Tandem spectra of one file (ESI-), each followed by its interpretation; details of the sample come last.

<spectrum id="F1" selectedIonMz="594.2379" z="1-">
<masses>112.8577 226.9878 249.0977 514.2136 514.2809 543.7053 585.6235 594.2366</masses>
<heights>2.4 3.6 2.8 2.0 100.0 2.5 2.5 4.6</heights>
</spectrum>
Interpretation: Tentative composition C26H44NO10S2-. Retention time: 0.9 min. CE 25.
Peak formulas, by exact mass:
m/z 594.2366 precursor
m/z 514.2809 C26H44NO7S- loss of SO3

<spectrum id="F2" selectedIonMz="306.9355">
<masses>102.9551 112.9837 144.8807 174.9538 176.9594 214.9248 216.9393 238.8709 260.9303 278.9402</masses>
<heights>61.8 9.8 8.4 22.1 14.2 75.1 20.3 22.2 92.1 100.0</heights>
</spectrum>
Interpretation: Likely inorganic or metal-containing ion. The spectrum may be mixed. Retention time: 0.8 min. CE 25.

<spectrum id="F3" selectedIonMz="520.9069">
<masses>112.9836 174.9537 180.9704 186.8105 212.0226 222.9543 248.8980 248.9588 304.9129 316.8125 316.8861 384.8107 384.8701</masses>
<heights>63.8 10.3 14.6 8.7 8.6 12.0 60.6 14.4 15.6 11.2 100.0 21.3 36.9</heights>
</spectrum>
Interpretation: Likely inorganic or metal-containing ion. Retention time: 0.8 min. CE 25.

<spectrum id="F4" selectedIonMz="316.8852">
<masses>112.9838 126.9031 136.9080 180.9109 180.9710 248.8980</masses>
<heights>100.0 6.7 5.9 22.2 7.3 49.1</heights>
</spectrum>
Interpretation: Likely inorganic or metal-containing ion. The spectrum may be mixed. Retention time: 0.8 min. CE 25.

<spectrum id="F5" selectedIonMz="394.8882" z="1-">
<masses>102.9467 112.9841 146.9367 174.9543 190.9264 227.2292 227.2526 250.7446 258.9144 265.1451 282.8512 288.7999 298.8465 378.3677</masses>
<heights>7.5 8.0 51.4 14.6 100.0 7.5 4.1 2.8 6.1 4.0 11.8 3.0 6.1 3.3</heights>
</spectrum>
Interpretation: Likely inorganic or metal-containing ion. Retention time: 0.8 min. CE 25.

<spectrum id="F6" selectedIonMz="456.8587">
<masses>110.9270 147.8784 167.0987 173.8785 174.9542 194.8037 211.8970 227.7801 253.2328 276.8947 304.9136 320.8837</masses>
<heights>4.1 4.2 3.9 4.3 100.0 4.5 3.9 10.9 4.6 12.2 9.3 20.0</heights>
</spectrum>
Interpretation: Likely inorganic or metal-containing ion. Retention time: 0.8 min. CE 25.

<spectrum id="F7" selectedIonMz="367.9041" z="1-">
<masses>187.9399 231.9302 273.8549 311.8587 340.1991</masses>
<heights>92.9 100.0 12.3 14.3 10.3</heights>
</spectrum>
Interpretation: Likely inorganic or metal-containing ion. Retention time: 0.8 min. CE 25.

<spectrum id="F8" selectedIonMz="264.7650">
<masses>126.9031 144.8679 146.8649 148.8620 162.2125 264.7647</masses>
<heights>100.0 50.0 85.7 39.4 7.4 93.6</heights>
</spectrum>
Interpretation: Likely inorganic or metal-containing ion. Retention time: 0.9 min. CE 25.

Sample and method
Organism: Mus musculus
MS platform: Thermo Q Exactive Plus Orbitrap
Study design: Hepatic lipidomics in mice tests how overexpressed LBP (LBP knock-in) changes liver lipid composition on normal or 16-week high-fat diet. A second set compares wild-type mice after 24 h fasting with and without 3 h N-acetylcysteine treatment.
Genotype: LBP overexpression knock-in (LBP KI/KI)
Treatment: normal diet
Time: 16 weeks
Material: liver
Method: negative mode, reversed phase C18
Data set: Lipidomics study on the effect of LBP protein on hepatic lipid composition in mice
